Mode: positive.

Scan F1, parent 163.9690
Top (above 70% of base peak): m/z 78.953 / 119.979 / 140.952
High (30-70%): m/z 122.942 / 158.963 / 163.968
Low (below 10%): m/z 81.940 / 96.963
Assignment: Reads as inorganic or metal-containing ion. tR 0.4 min.

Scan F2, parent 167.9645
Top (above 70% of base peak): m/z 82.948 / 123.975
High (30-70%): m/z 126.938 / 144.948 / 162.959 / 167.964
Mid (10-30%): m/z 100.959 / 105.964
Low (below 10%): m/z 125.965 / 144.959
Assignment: Reads as inorganic or metal-containing ion. tR 0.4 min.

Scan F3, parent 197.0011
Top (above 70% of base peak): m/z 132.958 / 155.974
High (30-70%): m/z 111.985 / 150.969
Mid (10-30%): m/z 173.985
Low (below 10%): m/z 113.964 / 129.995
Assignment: Reads as inorganic or metal-containing ion. tR 0.5 min.

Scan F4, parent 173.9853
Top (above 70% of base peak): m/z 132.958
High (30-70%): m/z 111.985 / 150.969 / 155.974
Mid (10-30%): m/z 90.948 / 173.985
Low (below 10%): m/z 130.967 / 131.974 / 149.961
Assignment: Reads as inorganic or metal-containing ion. tR 0.5 min.

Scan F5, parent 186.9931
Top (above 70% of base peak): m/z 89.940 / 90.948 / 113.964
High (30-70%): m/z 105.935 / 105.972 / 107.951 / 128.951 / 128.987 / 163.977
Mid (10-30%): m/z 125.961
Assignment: Reads as inorganic or metal-containing ion. tR 0.9 min.

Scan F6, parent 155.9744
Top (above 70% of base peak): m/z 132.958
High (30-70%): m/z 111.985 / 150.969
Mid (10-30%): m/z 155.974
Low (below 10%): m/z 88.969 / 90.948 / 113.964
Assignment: Reads as inorganic or metal-containing ion. tR 1.5 min.

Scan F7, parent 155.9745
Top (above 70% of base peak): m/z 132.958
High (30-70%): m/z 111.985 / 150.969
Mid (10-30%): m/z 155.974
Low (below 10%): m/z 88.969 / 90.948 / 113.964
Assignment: Reads as inorganic or metal-containing ion. tR 2.3 min.

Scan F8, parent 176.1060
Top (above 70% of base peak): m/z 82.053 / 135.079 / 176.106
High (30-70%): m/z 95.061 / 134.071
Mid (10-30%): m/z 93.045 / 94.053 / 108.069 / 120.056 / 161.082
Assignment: Formula: undetermined. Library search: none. tR 3.3 min.

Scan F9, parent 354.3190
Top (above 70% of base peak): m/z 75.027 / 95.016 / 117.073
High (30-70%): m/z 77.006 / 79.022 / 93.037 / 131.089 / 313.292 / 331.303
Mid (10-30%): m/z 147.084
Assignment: Formula: undetermined. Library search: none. tR 6.1 min.

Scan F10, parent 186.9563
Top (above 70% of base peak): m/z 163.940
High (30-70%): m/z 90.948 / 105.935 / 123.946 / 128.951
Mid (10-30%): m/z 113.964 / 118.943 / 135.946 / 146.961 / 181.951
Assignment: Reads as inorganic or metal-containing ion. tR 6.5 min.

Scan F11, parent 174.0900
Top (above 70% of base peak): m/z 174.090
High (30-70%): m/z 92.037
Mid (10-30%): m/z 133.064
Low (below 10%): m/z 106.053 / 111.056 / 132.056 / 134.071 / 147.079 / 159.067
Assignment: Precursor loses HCN to 147.079. Small ions: 132.056 C7H6N3+. Formula: undetermined. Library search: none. tR 6.9 min.

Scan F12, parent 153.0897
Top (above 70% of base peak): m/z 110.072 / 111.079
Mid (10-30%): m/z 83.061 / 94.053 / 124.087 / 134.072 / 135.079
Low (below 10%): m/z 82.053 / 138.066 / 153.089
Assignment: Precursor loses H2O to 135.079, C2H2O to 111.079. Small ions: 138.066 C6H8N3O+, 83.061 C4H7N2+. Formula: undetermined. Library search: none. tR 7.0 min.

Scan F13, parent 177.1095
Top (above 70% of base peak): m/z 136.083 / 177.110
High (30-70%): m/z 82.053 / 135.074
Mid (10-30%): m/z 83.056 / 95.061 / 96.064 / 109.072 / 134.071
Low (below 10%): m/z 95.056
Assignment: Formula: undetermined. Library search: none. tR 10.6 min.

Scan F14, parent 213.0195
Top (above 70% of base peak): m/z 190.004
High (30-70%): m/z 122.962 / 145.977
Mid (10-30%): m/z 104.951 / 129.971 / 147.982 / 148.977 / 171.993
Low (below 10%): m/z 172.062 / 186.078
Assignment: Reads as iron adduct ion (FeC6H11N3O2+). tR 10.7 min.

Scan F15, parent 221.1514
Top (above 70% of base peak): m/z 112.087 [C5H10N3+]
High (30-70%): m/z 138.102 [C7H12N3+] / 221.152 [C10H17N6+ (precursor)]
Mid (10-30%): m/z 85.077 [C4H9N2+] / 110.072 [C5H8N3+] / 111.092 [C6H11N2+] / 137.082 [C6H9N4+] / 161.082 [C8H9N4+] / 179.130 [C9H15N4+] / 204.125 [C10H14N5+]
Assignment: Ion C10H17N6+, likely [M+H]+ of C10H16N6; structure open. tR 12.0 min.

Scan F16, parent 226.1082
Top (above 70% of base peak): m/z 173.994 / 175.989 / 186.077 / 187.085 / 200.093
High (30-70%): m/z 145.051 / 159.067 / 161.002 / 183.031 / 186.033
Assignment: Formula candidates: C11H16NO4+ (score 0.24, explains 50%). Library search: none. tR 13.8 min.

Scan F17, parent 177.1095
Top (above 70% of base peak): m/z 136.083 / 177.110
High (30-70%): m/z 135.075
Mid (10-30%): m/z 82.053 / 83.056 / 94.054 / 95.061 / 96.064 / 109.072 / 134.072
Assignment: Formula: undetermined. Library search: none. tR 14.1 min.

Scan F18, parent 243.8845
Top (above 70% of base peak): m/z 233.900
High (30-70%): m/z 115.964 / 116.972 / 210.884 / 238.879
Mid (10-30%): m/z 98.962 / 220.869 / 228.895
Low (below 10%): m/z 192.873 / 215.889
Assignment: Reads as inorganic or metal-containing ion. tR 14.2 min.

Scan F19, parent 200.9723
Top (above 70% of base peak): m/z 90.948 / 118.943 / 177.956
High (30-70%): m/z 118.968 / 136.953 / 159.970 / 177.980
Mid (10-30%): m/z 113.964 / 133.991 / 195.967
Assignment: Reads as inorganic or metal-containing ion. tR 14.2 min.

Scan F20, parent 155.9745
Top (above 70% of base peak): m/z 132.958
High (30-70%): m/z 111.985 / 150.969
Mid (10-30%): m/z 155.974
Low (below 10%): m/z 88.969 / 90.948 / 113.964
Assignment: Reads as inorganic or metal-containing ion. tR 14.9 min.

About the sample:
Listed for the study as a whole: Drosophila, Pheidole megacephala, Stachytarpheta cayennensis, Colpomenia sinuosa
Mass spectrometer: Q Exactive
Sample: latitude and longitude as deposited: 21.59 N, 157.96 W; method: C18 reverse phase, positive mode, Q Exactive; extract: methanol-water (7:3)
Study: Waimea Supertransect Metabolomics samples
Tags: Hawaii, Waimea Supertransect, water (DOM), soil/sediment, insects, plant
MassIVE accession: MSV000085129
